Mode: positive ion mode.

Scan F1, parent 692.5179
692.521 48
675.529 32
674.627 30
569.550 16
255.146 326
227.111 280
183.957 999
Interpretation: The ion is C37H75NO8P+. This scan alone may not settle the call. Eluted at 48.8 min.

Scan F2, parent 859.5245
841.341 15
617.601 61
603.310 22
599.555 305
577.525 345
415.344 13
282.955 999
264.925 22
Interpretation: Best ion formula, uncertain: C43H81NaO13P+. This scan alone may not settle the call. Eluted at 48.9 min.

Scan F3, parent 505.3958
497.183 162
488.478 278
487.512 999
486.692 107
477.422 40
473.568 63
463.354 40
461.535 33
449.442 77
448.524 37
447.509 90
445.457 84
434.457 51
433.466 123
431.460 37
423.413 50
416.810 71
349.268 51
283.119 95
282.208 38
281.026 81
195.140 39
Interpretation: Reads as siloxane background ion. This scan alone may not settle the call. Confidence 0.93. Eluted at 49.1 min.

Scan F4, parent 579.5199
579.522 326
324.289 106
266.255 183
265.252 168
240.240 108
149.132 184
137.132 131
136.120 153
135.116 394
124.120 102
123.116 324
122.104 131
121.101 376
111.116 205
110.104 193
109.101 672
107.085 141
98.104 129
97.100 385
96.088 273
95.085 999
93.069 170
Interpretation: Ranked ion formulas (unconfirmed): C39H67N2O+ 0.20. Small ions: 149.132 C11H17+, 137.132 C10H17+, 135.116 C10H15+, 123.116 C9H15+, 121.101 C9H13+, 111.116 C8H15+, 109.101 C8H13+, 107.085 C8H11+, 97.100 C7H13+, 95.085 C7H11+, 93.069 C7H9+. Eluted at 49.2 min.

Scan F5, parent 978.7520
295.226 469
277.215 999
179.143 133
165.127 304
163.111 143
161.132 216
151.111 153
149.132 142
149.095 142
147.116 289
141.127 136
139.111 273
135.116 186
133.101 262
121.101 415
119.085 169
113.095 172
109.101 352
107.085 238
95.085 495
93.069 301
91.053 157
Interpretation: Ion C57H104NO11+, likely [M+NH4]+ of C57H100O11; structure open. Confidence 0.76. Eluted at 49.2 min.
Peak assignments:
  91.053 = C7H7+
  93.069 = C7H9+
  95.085 = C7H11+
  107.085 = C8H11+
  109.101 = C8H13+
  113.095 = C7H13O+
  119.085 = C9H11+
  121.101 = C9H13+
  133.101 = C10H13+
  135.116 = C10H15+
  139.111 = C9H15O+
  141.127 = C9H17O+
  147.116 = C11H15+
  149.095 = C10H13O+
  149.132 = C11H17+
  151.111 = C10H15O+
  161.132 = C12H17+
  163.111 = C11H15O+
  165.127 = C11H17O+
  179.143 = C12H19O+
  277.215 = C18H29O2+
  295.226 = C18H31O3+

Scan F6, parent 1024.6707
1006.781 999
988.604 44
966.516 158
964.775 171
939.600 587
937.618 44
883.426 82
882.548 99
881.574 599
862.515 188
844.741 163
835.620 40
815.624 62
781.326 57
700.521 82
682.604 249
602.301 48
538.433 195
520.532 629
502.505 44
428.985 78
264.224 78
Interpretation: Best ion formula, uncertain: C52H98NO18+. This scan alone may not settle the call. Much of the strong signal is not assigned to this ion. Eluted at 49.3 min.

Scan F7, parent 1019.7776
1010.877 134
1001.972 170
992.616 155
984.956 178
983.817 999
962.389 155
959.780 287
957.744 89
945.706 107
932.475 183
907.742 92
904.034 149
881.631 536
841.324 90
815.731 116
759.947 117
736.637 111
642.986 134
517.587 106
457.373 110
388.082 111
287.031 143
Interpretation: Best ion formula, uncertain: C59H107N2O11+. Another ion of the same compound would help confirm this. Much of the strong signal is not assigned to this ion. Eluted at 49.3 min.

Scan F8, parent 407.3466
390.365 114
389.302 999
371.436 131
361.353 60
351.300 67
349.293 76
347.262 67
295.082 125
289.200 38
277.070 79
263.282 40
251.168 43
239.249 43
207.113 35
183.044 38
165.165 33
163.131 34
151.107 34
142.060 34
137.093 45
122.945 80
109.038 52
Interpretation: Best ion formula, uncertain: C24H48NaO3+. This scan alone may not settle the call. Eluted at 49.4 min.

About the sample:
Source: Homo sapiens
Mass spectrometer: LTQ Orbitrap Velos
Study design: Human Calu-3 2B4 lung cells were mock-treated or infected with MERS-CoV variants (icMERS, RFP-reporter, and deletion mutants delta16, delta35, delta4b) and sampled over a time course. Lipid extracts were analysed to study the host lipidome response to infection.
Material: Calu-3 2B4 cells
Method: lipidomics, positive mode
Treatment: icMERS-CoV infection
Time: 18 hours
Data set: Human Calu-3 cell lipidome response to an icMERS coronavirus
